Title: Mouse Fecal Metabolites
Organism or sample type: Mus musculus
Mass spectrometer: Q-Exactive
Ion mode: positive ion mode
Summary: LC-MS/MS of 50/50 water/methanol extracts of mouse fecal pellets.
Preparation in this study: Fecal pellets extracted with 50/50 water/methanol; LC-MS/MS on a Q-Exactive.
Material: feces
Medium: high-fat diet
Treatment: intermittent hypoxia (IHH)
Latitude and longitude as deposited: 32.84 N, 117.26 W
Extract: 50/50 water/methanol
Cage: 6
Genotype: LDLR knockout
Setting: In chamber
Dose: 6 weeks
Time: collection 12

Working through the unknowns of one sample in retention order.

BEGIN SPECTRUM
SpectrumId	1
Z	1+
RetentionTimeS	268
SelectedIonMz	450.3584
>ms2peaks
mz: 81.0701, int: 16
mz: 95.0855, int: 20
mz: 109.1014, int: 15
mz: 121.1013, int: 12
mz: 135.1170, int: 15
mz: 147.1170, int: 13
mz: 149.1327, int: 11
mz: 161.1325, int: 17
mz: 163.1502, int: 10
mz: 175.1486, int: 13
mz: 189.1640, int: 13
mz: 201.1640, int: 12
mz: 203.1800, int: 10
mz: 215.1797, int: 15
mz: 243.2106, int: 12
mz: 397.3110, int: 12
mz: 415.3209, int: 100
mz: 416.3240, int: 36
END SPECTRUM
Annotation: Likely formula C27H44O4 ([M+NH4]+, ion C27H48NO4+).
Fragment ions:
- 81.0701 C6H9+
- 95.0855 C7H11+
- 109.1014 C8H13+
- 121.1013 C9H13+
- 135.1170 C10H15+
- 147.1170 C11H15+
- 149.1327 C11H17+
- 161.1325 C12H17+
- 175.1486 C13H19+
- 189.1640 C14H21+
- 201.1640 C15H21+
- 203.1800 C15H23+
- 215.1797 C16H23+
- 243.2106 C18H27+
- 397.3110 C27H41O2+ loss of 2 H2O + NH3
- 415.3209 C27H43O3+ loss of H2O + NH3

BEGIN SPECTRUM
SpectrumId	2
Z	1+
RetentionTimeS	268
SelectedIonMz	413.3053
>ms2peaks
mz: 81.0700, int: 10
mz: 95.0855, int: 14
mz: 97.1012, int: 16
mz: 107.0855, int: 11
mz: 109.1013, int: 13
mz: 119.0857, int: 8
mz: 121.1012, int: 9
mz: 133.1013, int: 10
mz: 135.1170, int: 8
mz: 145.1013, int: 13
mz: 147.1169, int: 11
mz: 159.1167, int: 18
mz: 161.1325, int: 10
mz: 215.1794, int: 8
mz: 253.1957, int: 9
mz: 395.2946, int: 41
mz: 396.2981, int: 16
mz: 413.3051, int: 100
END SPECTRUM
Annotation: Likely formula C27H44O5 ([M+H-2H2O]+, ion C27H41O3+).
Fragment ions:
- 81.0700 C6H9+
- 95.0855 C7H11+
- 97.1012 C7H13+
- 107.0855 C8H11+
- 109.1013 C8H13+
- 119.0857 C9H11+
- 121.1012 C9H13+
- 133.1013 C10H13+
- 135.1170 C10H15+
- 145.1013 C11H13+
- 147.1169 C11H15+
- 159.1167 C12H15+
- 161.1325 C12H17+
- 215.1794 C16H23+ loss of C11H18O3
- 253.1957 C19H25+ loss of C8H16O3
- 395.2946 C27H39O2+ loss of H2O
- 413.3051 C27H41O3+ (precursor)

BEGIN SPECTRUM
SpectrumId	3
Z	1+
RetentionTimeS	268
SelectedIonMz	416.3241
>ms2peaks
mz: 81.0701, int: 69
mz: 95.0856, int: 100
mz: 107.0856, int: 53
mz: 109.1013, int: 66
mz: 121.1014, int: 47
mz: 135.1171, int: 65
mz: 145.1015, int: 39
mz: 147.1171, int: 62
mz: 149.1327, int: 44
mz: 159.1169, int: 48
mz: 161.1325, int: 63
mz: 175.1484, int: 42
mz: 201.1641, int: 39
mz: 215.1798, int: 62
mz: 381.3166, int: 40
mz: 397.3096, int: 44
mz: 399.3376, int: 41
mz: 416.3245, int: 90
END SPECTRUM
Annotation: Likely formula C27H46O5 ([M+H-2H2O]+, ion C27H43O3+). The selected precursor is its M+1 isotope peak.

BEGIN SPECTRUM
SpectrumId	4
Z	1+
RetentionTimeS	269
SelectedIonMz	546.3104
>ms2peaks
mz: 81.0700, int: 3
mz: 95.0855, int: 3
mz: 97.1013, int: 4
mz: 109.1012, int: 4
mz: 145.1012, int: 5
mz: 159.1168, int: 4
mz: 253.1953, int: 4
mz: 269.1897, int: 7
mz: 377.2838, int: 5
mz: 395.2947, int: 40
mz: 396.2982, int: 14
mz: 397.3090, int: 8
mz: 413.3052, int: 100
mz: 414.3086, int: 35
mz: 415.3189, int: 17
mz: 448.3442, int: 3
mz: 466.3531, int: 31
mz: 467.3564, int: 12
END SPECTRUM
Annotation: Ion formula probably C27H48NO8S+. A better scan would help confirm this.

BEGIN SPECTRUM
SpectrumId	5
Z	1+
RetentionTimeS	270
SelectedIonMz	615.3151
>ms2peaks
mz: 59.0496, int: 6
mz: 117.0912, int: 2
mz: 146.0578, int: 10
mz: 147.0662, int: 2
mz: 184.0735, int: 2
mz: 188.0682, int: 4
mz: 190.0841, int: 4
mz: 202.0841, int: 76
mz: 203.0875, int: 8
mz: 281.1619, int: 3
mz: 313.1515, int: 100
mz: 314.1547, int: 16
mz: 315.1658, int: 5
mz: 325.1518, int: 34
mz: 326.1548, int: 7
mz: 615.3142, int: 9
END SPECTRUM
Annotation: [M+Na]+ of C33H44N4O6, probably Urobilinogen, CCC1=C(C)C(Cc2[nH]c(Cc3[nH]c(CC4NC(=O)C(C)=C4CC)c(C)c3CCC(=O)O)c(CCC(=O)O)c2C)NC1=O.
Fragment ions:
- 59.0496 C3H7O+
- 146.0578 C7H9NNaO+
- 202.0841 C10H13NNaO2+
- 615.3142 C33H44N4NaO6+ (precursor)
Chance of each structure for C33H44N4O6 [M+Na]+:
- 0.73 Urobilinogen, CCC1=C(C)C(Cc2[nH]c(Cc3[nH]c(CC4NC(=O)C(C)=C4CC)c(C)c3CCC(=O)O)c(CCC(=O)O)c2C)NC1=O
- 0.08 CCC1=C(C)C(Cc2[nH]c(Cc3[nH]c(CC4NC(=O)C(CC)=C4C)c(C)c3CCC(=O)O)c(CCC(=O)O)c2C)NC1=O
- 0.19 none of these

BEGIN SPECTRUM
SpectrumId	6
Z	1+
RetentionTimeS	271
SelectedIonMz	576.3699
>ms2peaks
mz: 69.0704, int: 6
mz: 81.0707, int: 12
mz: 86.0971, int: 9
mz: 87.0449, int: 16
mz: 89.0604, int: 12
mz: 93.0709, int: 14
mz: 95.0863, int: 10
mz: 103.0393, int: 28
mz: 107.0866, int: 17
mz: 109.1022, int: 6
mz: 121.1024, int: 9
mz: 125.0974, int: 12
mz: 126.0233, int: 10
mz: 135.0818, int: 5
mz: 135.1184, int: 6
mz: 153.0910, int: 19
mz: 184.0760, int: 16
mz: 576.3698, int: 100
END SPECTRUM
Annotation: Small ions: 125.0974 C8H13O+, 121.1024 C9H13+, 109.1022 C8H13+, 107.0866 C8H11+, 103.0393 C4H7O3+, 95.0863 C7H11+, 93.0709 C7H9+, 89.0604 C4H9O2+, 87.0449 C4H7O2+, 86.0971 C5H12N+, 81.0707 C6H9+, 69.0704 C5H9+.

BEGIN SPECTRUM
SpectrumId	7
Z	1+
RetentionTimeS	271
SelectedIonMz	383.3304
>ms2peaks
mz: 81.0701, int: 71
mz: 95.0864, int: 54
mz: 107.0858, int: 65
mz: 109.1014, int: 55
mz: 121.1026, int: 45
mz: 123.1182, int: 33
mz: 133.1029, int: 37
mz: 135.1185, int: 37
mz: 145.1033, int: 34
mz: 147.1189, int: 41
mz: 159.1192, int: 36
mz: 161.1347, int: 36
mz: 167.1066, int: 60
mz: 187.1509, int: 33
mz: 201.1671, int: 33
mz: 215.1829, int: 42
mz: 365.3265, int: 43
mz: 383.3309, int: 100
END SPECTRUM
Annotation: Composition C27H43O+; not identified further.

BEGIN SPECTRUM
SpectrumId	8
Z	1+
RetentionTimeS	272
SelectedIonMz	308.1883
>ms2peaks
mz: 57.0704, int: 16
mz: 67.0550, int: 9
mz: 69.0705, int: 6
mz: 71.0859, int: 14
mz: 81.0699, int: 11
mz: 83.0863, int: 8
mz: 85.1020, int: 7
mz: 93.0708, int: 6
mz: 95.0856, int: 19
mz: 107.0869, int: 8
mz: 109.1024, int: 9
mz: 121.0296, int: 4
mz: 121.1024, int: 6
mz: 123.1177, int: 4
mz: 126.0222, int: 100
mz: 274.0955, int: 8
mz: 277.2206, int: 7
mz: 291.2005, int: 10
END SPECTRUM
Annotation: Likely formula C14H29NO4S ([M+H]+, ion C14H30NO4S+).
Fragment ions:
- 57.0704 C4H9+
- 67.0550 C5H7+
- 69.0705 C5H9+
- 71.0859 C5H11+
- 81.0699 C6H9+
- 83.0863 C6H11+
- 85.1020 C6H13+
- 93.0708 C7H9+
- 95.0856 C7H11+
- 109.1024 C8H13+ loss of C6H17NO4S
- 121.1024 C9H13+ loss of C5H17NO4S
- 126.0222 C2H8NO3S+ loss of C12H22O
Chance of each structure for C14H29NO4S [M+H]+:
- 0.20 Tau-C12:0, CCCCCCCCCCCC(=O)NCCS(=O)(=O)O
- 0.80 none of these

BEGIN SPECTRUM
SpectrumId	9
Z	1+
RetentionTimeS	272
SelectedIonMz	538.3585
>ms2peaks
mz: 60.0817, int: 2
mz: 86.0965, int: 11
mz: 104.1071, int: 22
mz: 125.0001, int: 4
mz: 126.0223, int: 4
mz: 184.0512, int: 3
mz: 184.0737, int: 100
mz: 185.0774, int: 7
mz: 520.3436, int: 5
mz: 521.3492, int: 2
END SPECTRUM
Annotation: Small ions: 104.1071 C5H14NO+, 86.0965 C5H12N+.

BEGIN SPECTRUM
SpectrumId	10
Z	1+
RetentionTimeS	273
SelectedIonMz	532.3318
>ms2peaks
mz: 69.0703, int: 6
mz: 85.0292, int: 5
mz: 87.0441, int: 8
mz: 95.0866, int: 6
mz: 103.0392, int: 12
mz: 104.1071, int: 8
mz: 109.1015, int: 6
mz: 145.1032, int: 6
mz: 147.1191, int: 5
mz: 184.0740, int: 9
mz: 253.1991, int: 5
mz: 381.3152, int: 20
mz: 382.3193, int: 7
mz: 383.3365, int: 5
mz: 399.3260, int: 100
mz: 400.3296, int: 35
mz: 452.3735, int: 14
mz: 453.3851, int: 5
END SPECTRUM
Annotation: Losses from the precursor: SO3 to 452.3735. Small ions: 109.1015 C8H13+, 104.1071 C5H14NO+, 103.0392 C4H7O3+, 95.0866 C7H11+, 87.0441 C4H7O2+, 85.0292 C4H5O2+, 69.0703 C5H9+.

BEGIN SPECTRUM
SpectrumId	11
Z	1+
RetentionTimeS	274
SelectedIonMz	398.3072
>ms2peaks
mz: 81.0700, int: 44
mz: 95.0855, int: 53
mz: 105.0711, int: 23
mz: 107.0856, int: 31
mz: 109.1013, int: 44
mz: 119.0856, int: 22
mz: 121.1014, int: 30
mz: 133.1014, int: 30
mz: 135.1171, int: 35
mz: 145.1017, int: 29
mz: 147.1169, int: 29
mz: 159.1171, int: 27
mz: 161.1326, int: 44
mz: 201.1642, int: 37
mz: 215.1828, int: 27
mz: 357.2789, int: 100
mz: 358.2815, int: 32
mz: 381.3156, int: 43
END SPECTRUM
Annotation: Ion formula probably C26H40NO2+.
Fragment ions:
- 81.0700 C6H9+
- 95.0855 C7H11+
- 105.0711 C8H9+
- 107.0856 C8H11+
- 109.1013 C8H13+
- 119.0856 C9H11+
- 121.1014 C9H13+
- 133.1014 C10H13+
- 135.1171 C10H15+
- 145.1017 C11H13+
- 147.1169 C11H15+
- 159.1171 C12H15+
- 161.1326 C12H17+
- 201.1642 C15H21+ loss of C11H19NO2
- 357.2789 C24H37O2+ loss of C2H3N

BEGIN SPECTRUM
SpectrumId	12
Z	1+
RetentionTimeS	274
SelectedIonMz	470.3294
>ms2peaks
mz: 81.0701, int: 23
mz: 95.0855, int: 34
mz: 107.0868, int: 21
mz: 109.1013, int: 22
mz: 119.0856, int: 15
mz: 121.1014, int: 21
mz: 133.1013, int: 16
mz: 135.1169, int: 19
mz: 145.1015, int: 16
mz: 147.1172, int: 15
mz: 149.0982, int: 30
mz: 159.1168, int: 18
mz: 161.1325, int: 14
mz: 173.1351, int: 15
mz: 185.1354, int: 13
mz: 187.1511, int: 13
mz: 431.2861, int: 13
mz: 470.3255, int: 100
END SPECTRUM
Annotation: Small ions: 161.1325 C12H17+, 159.1168 C12H15+, 147.1172 C11H15+, 145.1015 C11H13+, 135.1169 C10H15+, 133.1013 C10H13+, 121.1014 C9H13+, 119.0856 C9H11+, 109.1013 C8H13+, 107.0868 C8H11+, 95.0855 C7H11+, 81.0701 C6H9+.

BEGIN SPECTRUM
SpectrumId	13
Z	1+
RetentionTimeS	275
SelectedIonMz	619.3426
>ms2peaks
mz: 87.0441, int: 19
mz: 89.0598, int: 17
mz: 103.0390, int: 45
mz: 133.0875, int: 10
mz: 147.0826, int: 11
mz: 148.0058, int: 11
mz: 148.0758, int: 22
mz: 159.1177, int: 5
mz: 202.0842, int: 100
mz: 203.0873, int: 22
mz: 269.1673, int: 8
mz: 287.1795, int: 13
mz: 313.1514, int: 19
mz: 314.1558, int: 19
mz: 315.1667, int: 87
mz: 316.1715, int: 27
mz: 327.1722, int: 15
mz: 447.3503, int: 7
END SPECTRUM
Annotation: [M+Na]+ of C33H48N4O6; best candidate, uncertain: Stercobilinogen, CCC1C(=O)NC(Cc2[nH]c(Cc3[nH]c(CC4NC(=O)C(C)C4CC)c(C)c3CCC(=O)O)c(CCC(=O)O)c2C)C1C. A better scan would help confirm this.
Fragment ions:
- 87.0441 C4H7O2+
- 103.0390 C4H7O3+
- 148.0758 C9H10NO+
- 159.1177 C12H15+
- 202.0842 C10H13NNaO2+
- 287.1795 C22H23+
Chance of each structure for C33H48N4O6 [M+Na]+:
- 0.69 Stercobilinogen, CCC1C(=O)NC(Cc2[nH]c(Cc3[nH]c(CC4NC(=O)C(C)C4CC)c(C)c3CCC(=O)O)c(CCC(=O)O)c2C)C1C
- 0.31 none of these

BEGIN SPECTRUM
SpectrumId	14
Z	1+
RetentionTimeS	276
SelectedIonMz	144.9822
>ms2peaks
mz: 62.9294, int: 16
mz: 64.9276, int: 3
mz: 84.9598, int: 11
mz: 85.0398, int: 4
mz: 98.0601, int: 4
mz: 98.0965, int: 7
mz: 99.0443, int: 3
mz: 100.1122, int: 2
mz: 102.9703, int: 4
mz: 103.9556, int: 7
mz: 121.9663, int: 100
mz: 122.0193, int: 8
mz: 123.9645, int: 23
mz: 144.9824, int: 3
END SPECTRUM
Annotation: Reads as inorganic or metal-containing ion.

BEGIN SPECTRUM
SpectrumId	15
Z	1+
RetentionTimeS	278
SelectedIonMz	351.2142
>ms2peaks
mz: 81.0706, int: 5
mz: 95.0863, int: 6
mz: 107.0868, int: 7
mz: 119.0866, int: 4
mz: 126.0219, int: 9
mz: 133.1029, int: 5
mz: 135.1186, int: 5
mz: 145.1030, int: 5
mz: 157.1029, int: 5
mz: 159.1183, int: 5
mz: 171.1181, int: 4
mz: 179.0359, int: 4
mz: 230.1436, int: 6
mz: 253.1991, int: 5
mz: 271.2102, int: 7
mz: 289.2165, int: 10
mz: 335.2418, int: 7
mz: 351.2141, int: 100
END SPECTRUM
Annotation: Composition C20H31O5+; not identified further. A better scan would help confirm this.
